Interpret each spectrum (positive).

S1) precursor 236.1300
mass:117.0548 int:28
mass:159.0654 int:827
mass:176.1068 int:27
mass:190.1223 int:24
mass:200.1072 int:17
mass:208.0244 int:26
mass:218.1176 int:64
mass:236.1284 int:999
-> Ion formula probably C13H18NO3+. RT 1.2 min.

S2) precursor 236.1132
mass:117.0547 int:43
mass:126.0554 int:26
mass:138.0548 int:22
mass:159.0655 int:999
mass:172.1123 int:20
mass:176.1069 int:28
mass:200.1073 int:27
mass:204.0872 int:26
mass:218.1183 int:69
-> [M+NH4]+ of C9H14O6, probably triacetin, CC(=O)OCC(COC(C)=O)OC(C)=O. Estimated probability 0.81. RT 1.1 min.
Candidates for C9H14O6 [M+NH4]+, with the chance of each: 81% triacetin, CC(=O)OCC(COC(C)=O)OC(C)=O; 4% 1,1-diacetyloxypropan-2-yl acetate, CC(=O)OC(C)C(OC(C)=O)OC(C)=O; 15% none of these
Assigned peaks: 117.0547 C5H9O3+; 159.0655 C7H11O4+ (loss of C2H7NO2)

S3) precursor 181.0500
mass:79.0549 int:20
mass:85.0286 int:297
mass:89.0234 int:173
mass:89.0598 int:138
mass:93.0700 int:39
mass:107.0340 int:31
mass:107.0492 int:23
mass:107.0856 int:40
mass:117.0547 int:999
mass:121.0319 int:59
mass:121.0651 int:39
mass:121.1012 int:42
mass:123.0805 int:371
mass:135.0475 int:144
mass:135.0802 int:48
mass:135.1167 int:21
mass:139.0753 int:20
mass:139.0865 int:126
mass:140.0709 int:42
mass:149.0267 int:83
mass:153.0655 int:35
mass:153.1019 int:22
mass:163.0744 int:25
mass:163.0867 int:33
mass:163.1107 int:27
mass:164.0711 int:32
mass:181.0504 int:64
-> Ion formula probably C9H9O4+. This spectrum alone may not be enough to confirm it. RT 1.0 min.

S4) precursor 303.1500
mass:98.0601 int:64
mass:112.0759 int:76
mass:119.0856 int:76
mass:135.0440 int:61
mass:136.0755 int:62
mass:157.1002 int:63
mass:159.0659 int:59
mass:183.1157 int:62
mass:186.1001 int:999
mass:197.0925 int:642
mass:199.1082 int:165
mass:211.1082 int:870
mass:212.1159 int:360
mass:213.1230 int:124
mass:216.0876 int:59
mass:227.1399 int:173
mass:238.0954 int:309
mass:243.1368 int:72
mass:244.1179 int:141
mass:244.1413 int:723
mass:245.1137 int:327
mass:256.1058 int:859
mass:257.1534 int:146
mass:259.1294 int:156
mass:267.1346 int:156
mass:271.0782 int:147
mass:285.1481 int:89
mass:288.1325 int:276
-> By mass alone: 136.0755 C8H10NO+, 119.0856 C9H11+, 112.0759 C6H10NO+, 98.0601 C5H8NO+. RT 0.9 min.

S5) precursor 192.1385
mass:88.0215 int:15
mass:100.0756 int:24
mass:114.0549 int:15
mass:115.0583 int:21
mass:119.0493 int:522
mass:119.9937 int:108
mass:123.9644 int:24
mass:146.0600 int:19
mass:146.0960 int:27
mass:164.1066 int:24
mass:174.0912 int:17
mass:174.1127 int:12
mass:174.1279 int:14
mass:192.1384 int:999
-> The ion is C12H18NO+. A better scan would help confirm this. Estimated probability 0.98. RT 1.2 min.
Assigned peaks: 100.0756 C5H10NO+ (loss of C7H8); 119.0493 C8H7O+ (loss of C4H11N); 146.0960 C10H12N+ (loss of C2H6O); 164.1066 C10H14NO+ (loss of C2H4); 192.1384 C12H18NO+ precursor

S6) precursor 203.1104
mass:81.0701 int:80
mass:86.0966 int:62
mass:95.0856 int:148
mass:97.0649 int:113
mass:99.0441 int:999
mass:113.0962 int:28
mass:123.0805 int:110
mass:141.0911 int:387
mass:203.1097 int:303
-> Ion formula probably C10H19O2S+. Estimated probability 0.82. RT 1.1 min.
Assigned peaks: 81.0701 C6H9+; 95.0856 C7H11+; 97.0649 C6H9O+; 99.0441 C5H7O2+; 123.0805 C8H11O+ (loss of C2H8OS); 141.0911 C8H13O2+ (loss of C2H6S); 203.1097 C10H19O2S+ precursor

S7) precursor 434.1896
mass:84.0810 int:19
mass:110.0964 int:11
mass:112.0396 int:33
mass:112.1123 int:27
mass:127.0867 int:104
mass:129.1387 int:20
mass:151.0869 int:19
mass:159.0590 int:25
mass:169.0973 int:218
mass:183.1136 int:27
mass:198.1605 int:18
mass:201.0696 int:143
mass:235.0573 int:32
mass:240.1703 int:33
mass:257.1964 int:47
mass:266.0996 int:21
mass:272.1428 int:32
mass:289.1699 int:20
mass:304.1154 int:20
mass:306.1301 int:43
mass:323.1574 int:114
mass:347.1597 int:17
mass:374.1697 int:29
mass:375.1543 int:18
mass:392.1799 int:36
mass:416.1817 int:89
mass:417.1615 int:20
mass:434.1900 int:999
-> C17H32N5O4S2+; most likely C17H31N5O4S2 as [M+H]+. No structure assigned. Estimated probability 0.85. RT 1.2 min.
Assigned peaks: 84.0810 C5H10N+; 110.0964 C7H12N+; 112.0396 C5H6NO2+; 112.1123 C7H14N+; 127.0867 C6H11N2O+; 129.1387 C7H17N2+; 151.0869 C8H11N2O+; 159.0590 C6H11N2OS+; 169.0973 C8H13N2O2+; 183.1136 C9H15N2O2+; 198.1605 C10H20N3O+; 240.1703 C12H22N3O2+; 266.0996 C9H20N3O2S2+; 272.1428 C12H22N3O2S+; 289.1699 C12H25N4O2S+; 304.1154 C12H22N3O2S2+; 306.1301 C12H24N3O2S2+; 323.1574 C12H27N4O2S2+; 392.1799 C15H30N5O3S2+ (loss of C2H2O); 417.1615 C17H29N4O4S2+ (loss of NH3); 434.1900 C17H32N5O4S2+ precursor

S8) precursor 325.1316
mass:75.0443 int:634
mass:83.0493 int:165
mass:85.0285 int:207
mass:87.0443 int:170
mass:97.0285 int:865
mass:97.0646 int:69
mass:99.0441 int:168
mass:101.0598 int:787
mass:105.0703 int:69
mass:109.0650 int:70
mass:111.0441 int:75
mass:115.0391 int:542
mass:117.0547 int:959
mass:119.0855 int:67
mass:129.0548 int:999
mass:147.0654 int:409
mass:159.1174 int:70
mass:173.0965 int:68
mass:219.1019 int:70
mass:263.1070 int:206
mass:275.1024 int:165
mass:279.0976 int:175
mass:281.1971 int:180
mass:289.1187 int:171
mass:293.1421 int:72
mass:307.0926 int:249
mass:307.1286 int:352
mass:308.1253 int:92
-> Candidate ion formulas, none certain: C15H22N2O4P+ 0.37; C13H25O7S+ 0.28. By mass alone: 159.1174 C12H15+, 147.0654 C6H11O4+, 129.0548 C6H9O3+, 119.0855 C9H11+, 117.0547 C5H9O3+, 115.0391 C5H7O3+, 111.0441 C6H7O2+, 109.0650 C7H9O+, 105.0703 C8H9+, 101.0598 C5H9O2+, 99.0441 C5H7O2+, 97.0646 C6H9O+, 97.0285 C5H5O2+, 87.0443 C4H7O2+, 85.0285 C4H5O2+, 83.0493 C5H7O+, 75.0443 C3H7O2+. RT 1.0 min.

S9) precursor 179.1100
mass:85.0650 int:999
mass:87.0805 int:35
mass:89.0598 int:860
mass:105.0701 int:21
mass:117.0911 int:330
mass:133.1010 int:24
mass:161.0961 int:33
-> Candidate ion formulas, none certain: C8H19O2S+ 0.84. If right, neutral C8H18O2S, [M+H]+. If C8H19O2S+: peaks explained: 117.0911 C6H13O2+, 85.0650 C5H9O+. RT 1.0 min.

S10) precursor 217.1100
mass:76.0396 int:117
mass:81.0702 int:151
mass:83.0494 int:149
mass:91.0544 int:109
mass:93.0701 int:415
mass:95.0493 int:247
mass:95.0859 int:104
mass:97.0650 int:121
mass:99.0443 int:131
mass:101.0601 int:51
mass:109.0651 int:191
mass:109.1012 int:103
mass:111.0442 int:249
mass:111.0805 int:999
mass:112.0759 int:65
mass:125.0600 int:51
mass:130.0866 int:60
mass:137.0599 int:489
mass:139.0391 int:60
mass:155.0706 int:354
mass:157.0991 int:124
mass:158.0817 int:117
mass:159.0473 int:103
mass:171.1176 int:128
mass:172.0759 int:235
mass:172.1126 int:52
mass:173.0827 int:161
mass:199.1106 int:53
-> By mass alone: 172.1126 C12H14N+, 171.1176 C13H15+, 112.0759 C6H10NO+, 111.0805 C7H11O+, 109.1012 C8H13+, 109.0651 C7H9O+, 97.0650 C6H9O+, 95.0859 C7H11+, 95.0493 C6H7O+, 93.0701 C7H9+, 83.0494 C5H7O+, 81.0702 C6H9+. RT 1.0 min.

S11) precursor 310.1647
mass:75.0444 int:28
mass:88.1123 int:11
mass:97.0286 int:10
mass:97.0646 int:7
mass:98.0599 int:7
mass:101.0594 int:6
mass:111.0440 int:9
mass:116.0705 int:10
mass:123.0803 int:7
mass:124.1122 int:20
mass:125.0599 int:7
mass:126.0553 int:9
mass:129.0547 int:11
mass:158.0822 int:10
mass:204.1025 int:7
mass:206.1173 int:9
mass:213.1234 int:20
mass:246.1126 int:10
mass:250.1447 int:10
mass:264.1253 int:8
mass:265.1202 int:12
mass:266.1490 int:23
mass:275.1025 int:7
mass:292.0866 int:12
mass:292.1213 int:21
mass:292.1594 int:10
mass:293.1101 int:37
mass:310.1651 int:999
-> Ion formula probably C16H24NO5+. This ion alone may not settle the call. Estimated probability 0.84. RT 1.1 min.
Assigned peaks: 75.0444 C3H7O2+; 88.1123 C5H14N+; 97.0286 C5H5O2+; 97.0646 C6H9O+; 98.0599 C5H8NO+; 101.0594 C5H9O2+; 111.0440 C6H7O2+; 116.0705 C5H10NO2+; 123.0803 C8H11O+; 124.1122 C8H14N+; 125.0599 C7H9O2+; 126.0553 C6H8NO2+; 129.0547 C6H9O3+; 158.0822 C7H12NO3+; 204.1025 C12H14NO2+; 206.1173 C12H16NO2+; 246.1126 C14H16NO3+ (loss of C2H8O2); 250.1447 C14H20NO3+ (loss of C2H4O2); 310.1651 C16H24NO5+ precursor

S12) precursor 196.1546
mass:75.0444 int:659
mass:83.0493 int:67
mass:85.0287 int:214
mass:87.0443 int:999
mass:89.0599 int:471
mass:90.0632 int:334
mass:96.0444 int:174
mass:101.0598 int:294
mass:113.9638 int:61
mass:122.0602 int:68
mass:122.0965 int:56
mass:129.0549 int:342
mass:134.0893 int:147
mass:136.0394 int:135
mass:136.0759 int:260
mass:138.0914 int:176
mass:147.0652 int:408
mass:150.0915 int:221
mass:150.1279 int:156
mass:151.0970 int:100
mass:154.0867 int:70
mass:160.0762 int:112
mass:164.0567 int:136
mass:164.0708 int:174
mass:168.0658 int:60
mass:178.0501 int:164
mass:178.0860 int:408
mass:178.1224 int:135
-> Ion formula probably C8H22NO4+. RT 1.0 min.

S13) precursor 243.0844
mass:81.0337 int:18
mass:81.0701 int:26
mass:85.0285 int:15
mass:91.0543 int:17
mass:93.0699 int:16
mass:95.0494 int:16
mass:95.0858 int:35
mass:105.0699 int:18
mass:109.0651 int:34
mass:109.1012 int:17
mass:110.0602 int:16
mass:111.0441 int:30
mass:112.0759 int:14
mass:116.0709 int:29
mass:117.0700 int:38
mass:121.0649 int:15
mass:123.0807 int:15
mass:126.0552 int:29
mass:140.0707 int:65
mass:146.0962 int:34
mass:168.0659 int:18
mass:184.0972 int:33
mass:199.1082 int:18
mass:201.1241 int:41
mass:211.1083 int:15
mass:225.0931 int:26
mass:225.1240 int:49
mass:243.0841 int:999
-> Ion formula probably C9H16NaO6+. This ion alone may not settle the call. RT 1.1 min.

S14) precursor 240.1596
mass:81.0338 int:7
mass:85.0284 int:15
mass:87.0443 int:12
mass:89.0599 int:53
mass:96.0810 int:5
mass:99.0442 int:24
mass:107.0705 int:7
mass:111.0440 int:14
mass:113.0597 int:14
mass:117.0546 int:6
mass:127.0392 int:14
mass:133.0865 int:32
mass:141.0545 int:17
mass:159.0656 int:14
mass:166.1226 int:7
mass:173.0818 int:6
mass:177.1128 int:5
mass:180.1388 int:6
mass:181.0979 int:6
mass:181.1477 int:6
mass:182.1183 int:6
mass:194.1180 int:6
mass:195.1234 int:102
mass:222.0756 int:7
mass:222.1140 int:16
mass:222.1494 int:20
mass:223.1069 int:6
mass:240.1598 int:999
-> C13H22NO3+; most likely C13H21NO3 as [M+H]+. No structure assigned. A better scan would help confirm this. Estimated probability 0.73. RT 1.2 min.
Assigned peaks: 81.0338 C5H5O+; 85.0284 C4H5O2+; 87.0443 C4H7O2+; 96.0810 C6H10N+; 99.0442 C5H7O2+; 107.0705 C4H11O3+; 111.0440 C6H7O2+; 113.0597 C6H9O2+; 117.0546 C5H9O3+; 127.0392 C6H7O3+; 141.0545 C7H9O3+ (loss of C6H13N); 166.1226 C10H16NO+ (loss of C3H6O2); 180.1388 C11H18NO+ (loss of C2H4O2); 182.1183 C10H16NO2+ (loss of C3H6O); 194.1180 C11H16NO2+ (loss of C2H6O); 222.1494 C13H20NO2+ (loss of H2O); 240.1598 C13H22NO3+ precursor

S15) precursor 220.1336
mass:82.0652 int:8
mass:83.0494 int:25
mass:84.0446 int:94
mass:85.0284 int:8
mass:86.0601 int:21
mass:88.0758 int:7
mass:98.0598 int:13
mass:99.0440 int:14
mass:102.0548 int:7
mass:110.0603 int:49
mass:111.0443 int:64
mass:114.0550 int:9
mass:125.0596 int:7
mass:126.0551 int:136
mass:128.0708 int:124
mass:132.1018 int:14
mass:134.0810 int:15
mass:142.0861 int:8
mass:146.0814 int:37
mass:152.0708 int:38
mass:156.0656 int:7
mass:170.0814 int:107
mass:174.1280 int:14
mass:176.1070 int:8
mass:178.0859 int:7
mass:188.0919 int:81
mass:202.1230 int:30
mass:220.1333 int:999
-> C13H18NO2+; most likely C13H17NO2 as [M+H]+. No structure assigned. Estimated probability 0.80. RT 1.2 min.
Assigned peaks: 82.0652 C5H8N+; 83.0494 C5H7O+; 84.0446 C4H6NO+; 85.0284 C4H5O2+; 86.0601 C4H8NO+; 88.0758 C4H10NO+; 98.0598 C5H8NO+; 99.0440 C5H7O2+; 102.0548 C4H8NO2+; 110.0603 C6H8NO+; 111.0443 C6H7O2+; 114.0550 C5H8NO2+; 125.0596 C7H9O2+ (loss of C6H9N); 126.0551 C6H8NO2+ (loss of C7H10); 128.0708 C6H10NO2+ (loss of C7H8); 132.1018 C6H14NO2+ (loss of C7H4); 142.0861 C7H12NO2+ (loss of C6H6); 152.0708 C8H10NO2+ (loss of C5H8); 174.1280 C12H16N+ (loss of CH2O2); 176.1070 C11H14NO+ (loss of C2H4O); 178.0859 C10H12NO2+ (loss of C3H6); 202.1230 C13H16NO+ (loss of H2O); 220.1333 C13H18NO2+ precursor

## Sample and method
Source given for the study: environmental samples
Mass spectrometer: Q Exactive
Preparation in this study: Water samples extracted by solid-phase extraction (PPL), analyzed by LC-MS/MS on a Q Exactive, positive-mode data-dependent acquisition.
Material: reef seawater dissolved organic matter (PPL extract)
Setting: coral reef, Moorea
Extract: solid-phase extraction (PPL)
Dataset: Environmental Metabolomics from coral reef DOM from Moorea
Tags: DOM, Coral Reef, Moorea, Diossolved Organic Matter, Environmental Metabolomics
